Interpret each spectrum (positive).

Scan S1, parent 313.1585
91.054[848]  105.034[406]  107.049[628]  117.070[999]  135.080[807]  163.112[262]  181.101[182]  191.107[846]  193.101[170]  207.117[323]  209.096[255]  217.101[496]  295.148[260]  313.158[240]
Ion C23H21O+, likely [M+H]+ of C23H20O; structure open. This scan alone may not settle the call. Retention 925 s.
Peak assignments: 313.158: C23H21O+ (precursor) | 295.148: C23H19+ loss of H2O | 217.101: C17H13+ loss of C6H8O | 209.096: C15H13O+ | 207.117: C16H15+ | 193.101: C15H13+ | 181.101: C14H13+ | 163.112: C11H15O+ | 135.080: C9H11O+ | 117.070: C9H9+ | 107.049: C7H7O+ | 105.034: C7H5O+ | 91.054: C7H7+

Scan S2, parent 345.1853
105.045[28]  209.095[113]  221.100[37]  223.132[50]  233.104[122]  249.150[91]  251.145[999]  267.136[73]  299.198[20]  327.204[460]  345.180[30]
Best ion formula, uncertain: C24H25O2+. This scan alone may not settle the call. Retention 927 s.

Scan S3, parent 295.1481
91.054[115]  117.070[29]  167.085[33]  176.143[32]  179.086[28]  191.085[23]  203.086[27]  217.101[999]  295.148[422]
Best ion formula, uncertain: C23H19+. Retention 931 s.
Peak assignments: 295.148: C23H19+ (precursor) | 217.101: C17H13+ loss of C6H6 | 91.054: C7H7+

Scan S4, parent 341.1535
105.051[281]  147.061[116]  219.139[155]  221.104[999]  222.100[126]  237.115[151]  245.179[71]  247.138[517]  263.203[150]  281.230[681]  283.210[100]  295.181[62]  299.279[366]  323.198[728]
Best ion formula, uncertain: C24H21O2+. This scan alone may not settle the call. Much of the strong signal is not assigned to this ion. Retention 936 s.

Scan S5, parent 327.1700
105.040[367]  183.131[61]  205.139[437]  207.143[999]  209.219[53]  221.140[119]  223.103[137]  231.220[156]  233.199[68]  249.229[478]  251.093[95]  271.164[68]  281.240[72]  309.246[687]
Best ion formula, uncertain: C19H23N2O3+. This scan alone may not settle the call. Much of the strong signal is not assigned to this ion. Retention 940 s.

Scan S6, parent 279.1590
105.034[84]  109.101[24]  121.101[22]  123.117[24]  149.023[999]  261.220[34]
Ion C16H23O4+, likely [M+H]+ of C16H22O4; structure open. Retention 941 s.
Peak assignments: 149.023: C8H5O3+ | 105.034: C7H5O+
Structure candidates for C16H22O4 [M+H]+, most likely first: Dibutyl phthalate, CCCCOC(=O)c1ccccc1C(=O)OCCCC, p=0.30 | Diisobutyl phthalate, CC(C)COC(=O)c1ccccc1C(=O)OCC(C)C, p=0.07 | MEHP, CCCCC(CC)COC(=O)c1ccccc1C(=O)O, p=0.05 | other, p=0.58

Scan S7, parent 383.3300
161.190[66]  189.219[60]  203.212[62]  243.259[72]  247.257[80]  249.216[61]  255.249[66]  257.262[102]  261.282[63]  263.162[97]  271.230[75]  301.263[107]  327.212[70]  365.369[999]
Best ion formula, uncertain: C27H43O+. This scan alone may not settle the call. Much of the strong signal is not assigned to this ion. Retention 943 s.

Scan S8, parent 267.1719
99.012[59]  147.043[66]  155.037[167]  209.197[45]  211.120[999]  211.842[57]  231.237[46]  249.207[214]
Composition C12H28O4P+; not identified further. This scan alone may not settle the call. Much of the strong signal is not assigned to this ion. Retention 945 s.

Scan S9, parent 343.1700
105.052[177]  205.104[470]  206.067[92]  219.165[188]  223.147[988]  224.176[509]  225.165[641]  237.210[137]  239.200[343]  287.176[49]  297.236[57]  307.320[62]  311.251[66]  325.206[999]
Best ion formula, uncertain: C24H23O2+. This scan alone may not settle the call. Retention 953 s.

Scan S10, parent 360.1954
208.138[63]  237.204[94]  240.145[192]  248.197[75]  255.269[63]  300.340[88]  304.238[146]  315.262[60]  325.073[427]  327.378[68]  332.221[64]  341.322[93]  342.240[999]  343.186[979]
Best ion formula, uncertain: C24H26NO2+. This scan alone may not settle the call. Much of the strong signal is not assigned to this ion. Retention 955 s.

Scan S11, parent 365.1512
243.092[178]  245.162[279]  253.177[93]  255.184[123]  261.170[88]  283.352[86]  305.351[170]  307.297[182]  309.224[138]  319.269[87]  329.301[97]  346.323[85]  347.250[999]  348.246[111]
Best ion formula, uncertain: C24H22NaO2+. Another ion of the same compound would help confirm this. Much of the strong signal is not assigned to this ion. Retention 956 s.

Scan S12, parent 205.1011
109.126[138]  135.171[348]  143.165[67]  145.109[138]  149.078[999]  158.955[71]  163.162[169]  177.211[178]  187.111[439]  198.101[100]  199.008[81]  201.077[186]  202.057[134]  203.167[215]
Best ion formula, uncertain: C16H13+. Another ion of the same compound would help confirm this. Much of the strong signal is not assigned to this ion. Retention 964 s.

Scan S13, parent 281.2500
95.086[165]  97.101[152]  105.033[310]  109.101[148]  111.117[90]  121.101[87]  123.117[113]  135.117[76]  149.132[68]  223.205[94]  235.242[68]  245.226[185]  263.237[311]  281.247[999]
No annotation. Retention 964 s.

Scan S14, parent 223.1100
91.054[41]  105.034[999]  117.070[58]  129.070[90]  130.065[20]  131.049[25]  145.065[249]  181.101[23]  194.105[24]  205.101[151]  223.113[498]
Ion C16H15O+, likely [M+H]+ of C16H14O; structure open. Retention 965 s.
Peak assignments: 223.113: C16H15O+ (precursor) | 205.101: C16H13+ loss of H2O | 145.065: C10H9O+ loss of C6H6 | 129.070: C10H9+ loss of C6H6O | 117.070: C9H9+ | 105.034: C7H5O+ | 91.054: C7H7+
Structure candidates for C16H14O [M+H]+, most likely first: Dypnone, CC(=CC(=O)c1ccccc1)c1ccccc1, p=0.07 | 3-(4-methylphenyl)-1-phenylprop-2-en-1-one, Cc1ccc(C=CC(=O)c2ccccc2)cc1, p=0.07 | 3-cyclohepta-1,3,6-trien-1-yl-1-phenylprop-2-en-1-one, O=C(C=CC1=CC=CCC=C1)c1ccccc1, p=0.07 | 3-cyclohepta-1,4,6-trien-1-yl-1-phenylprop-2-en-1-one, O=C(C=CC1=CCC=CC=C1)c1ccccc1, p=0.03 | other, p=0.76

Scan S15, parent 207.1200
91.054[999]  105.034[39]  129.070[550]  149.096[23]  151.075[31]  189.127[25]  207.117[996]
Candidate ion formulas, none certain: C13H19S+ (58% of fragment height). Assuming C13H19S+: fragment formulas: 129.070 C10H9+, 91.054 C7H7+. Retention 980 s.

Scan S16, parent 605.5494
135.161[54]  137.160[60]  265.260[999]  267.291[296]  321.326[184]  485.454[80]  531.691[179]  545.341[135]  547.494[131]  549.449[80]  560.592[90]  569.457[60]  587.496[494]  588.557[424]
Best ion formula, uncertain: C39H73O4+. Retention 984 s.

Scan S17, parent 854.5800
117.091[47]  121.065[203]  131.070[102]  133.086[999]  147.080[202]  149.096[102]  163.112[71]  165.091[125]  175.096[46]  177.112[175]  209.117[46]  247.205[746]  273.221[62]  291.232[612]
[M+NH4]+ of C43H80O15; a weak lead is CCCCCCCCCc1ccc(OCCOCCOCCOCCOCCOCCOCCOCCOCCOCCOCCOCCOCCOCCO)cc1 or something close to it. Retention 984 s.
Peak assignments: 291.232: C19H31O2+ | 273.221: C19H29O+ | 247.205: C17H27O+ | 209.117: C12H17O3+ | 177.112: C8H17O4+ | 175.096: C8H15O4+ | 165.091: C10H13O2+ | 163.112: C11H15O+ | 149.096: C10H13O+ | 147.080: C10H11O+ | 133.086: C6H13O3+ | 131.070: C6H11O3+ | 121.065: C8H9O+ | 117.091: C6H13O2+
Structure candidates for C43H80O15 [M+NH4]+, most likely first: CCCCCCCCCc1ccc(OCCOCCOCCOCCOCCOCCOCCOCCOCCOCCOCCOCCOCCOCCO)cc1, p=0.23 | CCC(C)CCC(CC)c1ccc(OCCOCCOCCOCCOCCOCCOCCOCCOCCOCCOCCOCCOCCOCCO)cc1, p=0.04 | CCCCCCC(C)(C)c1ccc(OCCOCCOCCOCCOCCOCCOCCOCCOCCOCCOCCOCCOCCOCCO)cc1, p=0.03 | other, p=0.70

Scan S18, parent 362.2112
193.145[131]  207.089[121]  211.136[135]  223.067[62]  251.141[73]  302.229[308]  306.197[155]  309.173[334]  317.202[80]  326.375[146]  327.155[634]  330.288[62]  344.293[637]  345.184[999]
Best ion formula, uncertain: C24H28NO2+. Retention 991 s.

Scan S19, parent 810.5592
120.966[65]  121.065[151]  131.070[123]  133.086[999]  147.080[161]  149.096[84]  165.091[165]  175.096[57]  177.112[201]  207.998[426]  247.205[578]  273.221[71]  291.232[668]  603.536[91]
[M+NH4]+ of C41H76O14; a weak lead is CCCCCCCCCc1ccc(OCCOCCOCCOCCOCCOCCOCCOCCOCCOCCOCCOCCOCCO)cc1 or something close to it. Retention 993 s.
Peak assignments: 603.536: C39H71O4+ | 291.232: C19H31O2+ | 273.221: C19H29O+ | 247.205: C17H27O+ | 177.112: C8H17O4+ | 175.096: C8H15O4+ | 165.091: C10H13O2+ | 149.096: C10H13O+ | 147.080: C10H11O+ | 133.086: C6H13O3+ | 131.070: C6H11O3+ | 121.065: C8H9O+
Structure candidates for C41H76O14 [M+NH4]+, most likely first: CCCCCCCCCc1ccc(OCCOCCOCCOCCOCCOCCOCCOCCOCCOCCOCCOCCOCCO)cc1, p=0.38 | CCC(C)CCC(CC)c1ccc(OCCOCCOCCOCCOCCOCCOCCOCCOCCOCCOCCOCCOCCO)cc1, p=0.06 | CCCCCCC(C)(C)c1ccc(OCCOCCOCCOCCOCCOCCOCCOCCOCCOCCOCCOCCOCCO)cc1, p=0.05 | CCCCCC(C)(CC)c1ccc(OCCOCCOCCOCCOCCOCCOCCOCCOCCOCCOCCOCCOCCO)cc1, p=0.04 | other, p=0.47

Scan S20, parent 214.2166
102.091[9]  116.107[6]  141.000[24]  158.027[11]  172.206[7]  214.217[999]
Best ion formula, uncertain: C13H28NO+. Retention 994 s.

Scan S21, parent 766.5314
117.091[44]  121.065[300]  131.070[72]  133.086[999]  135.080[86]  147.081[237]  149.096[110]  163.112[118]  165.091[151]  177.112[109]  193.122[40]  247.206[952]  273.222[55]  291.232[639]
[M+NH4]+ of C39H72O13; a weak lead is CCCCCCCCCc1ccc(OCCOCCOCCOCCOCCOCCOCCOCCOCCOCCOCCOCCO)cc1 or something close to it. Likely class: Phenol ethers. Retention 995 s.
Peak assignments: 291.232: C19H31O2+ | 273.222: C19H29O+ | 247.206: C17H27O+ | 193.122: C12H17O2+ | 177.112: C8H17O4+ | 165.091: C10H13O2+ | 163.112: C11H15O+ | 149.096: C10H13O+ | 147.081: C10H11O+ | 135.080: C9H11O+ | 133.086: C6H13O3+ | 131.070: C6H11O3+ | 121.065: C8H9O+ | 117.091: C6H13O2+
Structure candidates for C39H72O13 [M+NH4]+, most likely first: CCCCCCCCCc1ccc(OCCOCCOCCOCCOCCOCCOCCOCCOCCOCCOCCOCCO)cc1, p=0.22 | CCC(C)CCC(CC)c1ccc(OCCOCCOCCOCCOCCOCCOCCOCCOCCOCCOCCOCCO)cc1, p=0.04 | CCCCCCC(C)(C)c1ccc(OCCOCCOCCOCCOCCOCCOCCOCCOCCOCCOCCOCCO)cc1, p=0.03 | other, p=0.71

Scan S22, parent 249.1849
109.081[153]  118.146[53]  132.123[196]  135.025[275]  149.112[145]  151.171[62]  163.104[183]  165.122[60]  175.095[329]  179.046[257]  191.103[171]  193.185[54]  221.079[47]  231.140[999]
Composition C16H25O2+; not identified further. This scan alone may not settle the call. Much of the strong signal is not assigned to this ion. Retention 999 s.

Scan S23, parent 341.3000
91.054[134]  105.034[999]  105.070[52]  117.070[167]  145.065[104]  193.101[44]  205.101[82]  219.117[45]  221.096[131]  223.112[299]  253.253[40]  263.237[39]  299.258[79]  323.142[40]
By mass alone: 117.070 C9H9+, 105.070 C8H9+, 91.054 C7H7+. Retention 1000 s.

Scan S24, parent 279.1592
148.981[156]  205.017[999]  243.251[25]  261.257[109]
Composition C16H23O4+; not identified further. This scan alone may not settle the call. Much of the strong signal is not assigned to this ion. Retention 1003 s.

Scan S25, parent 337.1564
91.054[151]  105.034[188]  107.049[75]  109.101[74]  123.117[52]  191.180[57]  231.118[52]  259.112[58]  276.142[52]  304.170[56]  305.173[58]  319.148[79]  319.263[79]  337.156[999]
By mass alone: 123.117 C9H15+, 109.101 C8H13+, 107.049 C7H7O+, 91.054 C7H7+. Commonly read as 91.054 (benzyl or tropylium), though other structures fit. Retention 1004 s.

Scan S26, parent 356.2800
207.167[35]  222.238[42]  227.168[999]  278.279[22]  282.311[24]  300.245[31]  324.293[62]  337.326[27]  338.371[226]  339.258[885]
Composition C20H38NO4+; not identified further. This scan alone may not settle the call. Much of the strong signal is not assigned to this ion. Retention 1005 s.

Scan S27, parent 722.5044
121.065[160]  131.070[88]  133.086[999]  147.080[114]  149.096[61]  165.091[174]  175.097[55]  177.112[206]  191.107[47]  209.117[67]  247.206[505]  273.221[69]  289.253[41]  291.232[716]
[M+NH4]+ of C37H68O12; a weak lead is CCCCCCCCCc1ccc(OCCOCCOCCOCCOCCOCCOCCOCCOCCOCCOCCO)cc1 or something close to it. Retention 1005 s.
Peak assignments: 291.232: C19H31O2+ | 289.253: C20H33O+ | 273.221: C19H29O+ | 247.206: C17H27O+ | 209.117: C12H17O3+ | 191.107: C12H15O2+ | 177.112: C8H17O4+ | 175.097: C8H15O4+ | 165.091: C10H13O2+ | 149.096: C10H13O+ | 147.080: C10H11O+ | 133.086: C6H13O3+ | 131.070: C6H11O3+ | 121.065: C8H9O+
Structure candidates for C37H68O12 [M+NH4]+, most likely first: CCCCCCCCCc1ccc(OCCOCCOCCOCCOCCOCCOCCOCCOCCOCCOCCO)cc1, p=0.29 | CCCCCCC(C)(C)c1ccc(OCCOCCOCCOCCOCCOCCOCCOCCOCCOCCOCCO)cc1, p=0.05 | CCC(C)CCC(CC)c1ccc(OCCOCCOCCOCCOCCOCCOCCOCCOCCOCCOCCO)cc1, p=0.05 | CCCCCC(C)(CC)c1ccc(OCCOCCOCCOCCOCCOCCOCCOCCOCCOCCOCCO)cc1, p=0.04 | other, p=0.57

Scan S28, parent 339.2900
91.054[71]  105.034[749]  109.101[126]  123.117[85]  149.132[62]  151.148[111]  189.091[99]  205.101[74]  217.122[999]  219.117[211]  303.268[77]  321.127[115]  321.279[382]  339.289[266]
Precursor loses H2O to 321.279. By mass alone: 151.148 C11H19+, 149.132 C11H17+, 123.117 C9H15+, 109.101 C8H13+, 91.054 C7H7+. Retention 1008 s.

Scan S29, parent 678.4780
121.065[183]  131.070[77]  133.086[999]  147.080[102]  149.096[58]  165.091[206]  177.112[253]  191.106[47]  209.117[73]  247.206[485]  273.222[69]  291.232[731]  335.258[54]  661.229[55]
[M+NH4]+ of C35H64O11; a weak lead is CCCCCCCCCc1ccc(OCCOCCOCCOCCOCCOCCOCCOCCOCCOCCO)cc1 or something close to it. Likely class: Phenol ethers. Retention 1015 s.
Peak assignments: 335.258: C21H35O3+ | 291.232: C19H31O2+ | 273.222: C19H29O+ | 247.206: C17H27O+ | 209.117: C12H17O3+ | 191.106: C12H15O2+ | 177.112: C8H17O4+ | 165.091: C10H13O2+ | 149.096: C10H13O+ | 147.080: C10H11O+ | 133.086: C6H13O3+ | 131.070: C6H11O3+ | 121.065: C8H9O+
Structure candidates for C35H64O11 [M+NH4]+, most likely first: CCCCCCCCCc1ccc(OCCOCCOCCOCCOCCOCCOCCOCCOCCOCCO)cc1, p=0.18 | CC(C)CC(C)CC(C)c1ccc(OCCOCCOCCOCCOCCOCCOCCOCCOCCOCCO)cc1, p=0.06 | CCC(C)CCC(CC)c1ccc(OCCOCCOCCOCCOCCOCCOCCOCCOCCOCCO)cc1, p=0.06 | CCCCCCC(C)(C)c1ccc(OCCOCCOCCOCCOCCOCCOCCOCCOCCOCCO)cc1, p=0.04 | CC(C)CCCCCCc1ccc(OCCOCCOCCOCCOCCOCCOCCOCCOCCOCCO)cc1, p=0.03 | other, p=0.63

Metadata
Species: Homo sapiens
Acquired on: LTQ Orbitrap Velos
Preparation in this study: MPLEx chloroform/methanol extraction of cells; lipid (organic) phase dried and analysed by reversed-phase LC-MS/MS on LTQ Orbitrap Velos, positive mode, HSS T3 column.
Method: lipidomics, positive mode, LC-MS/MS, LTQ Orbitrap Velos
Extract: MPLEx chloroform/methanol, lipid phase
Time: 12 h
Treatment: icMERS-CoV infection
Material: primary human airway epithelial cells
Title: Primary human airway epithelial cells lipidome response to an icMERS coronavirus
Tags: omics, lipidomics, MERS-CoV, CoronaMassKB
